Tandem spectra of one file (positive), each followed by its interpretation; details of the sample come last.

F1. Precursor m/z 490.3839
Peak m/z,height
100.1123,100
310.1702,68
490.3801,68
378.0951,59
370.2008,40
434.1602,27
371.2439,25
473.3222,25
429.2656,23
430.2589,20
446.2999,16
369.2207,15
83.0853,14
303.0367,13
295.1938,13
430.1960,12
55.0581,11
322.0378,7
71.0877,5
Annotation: Low-mass fragments fit 100.1123 C6H14N+, 83.0853 C6H11+. RT = 2.2 min

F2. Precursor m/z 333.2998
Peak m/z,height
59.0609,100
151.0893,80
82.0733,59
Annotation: Ion formula probably C19H41O4+. A better scan would help confirm this. RT = 2.2 min

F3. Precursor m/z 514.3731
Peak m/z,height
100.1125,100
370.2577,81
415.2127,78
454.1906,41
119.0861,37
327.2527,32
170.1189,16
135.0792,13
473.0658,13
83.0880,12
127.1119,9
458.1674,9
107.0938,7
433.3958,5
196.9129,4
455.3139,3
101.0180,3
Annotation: Low-mass fragments fit 170.1189 C9H16NO2+, 119.0861 C9H11+, 100.1125 C6H14N+. RT = 2.2 min

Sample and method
Organism or sample type: Homo sapiens
Sample metadata: clinical group: scleroderma, low risk of PAH; material: plasma; method: reversed-phase LC-MS, positive mode, QTOF; treatment: peak exercise
Dataset: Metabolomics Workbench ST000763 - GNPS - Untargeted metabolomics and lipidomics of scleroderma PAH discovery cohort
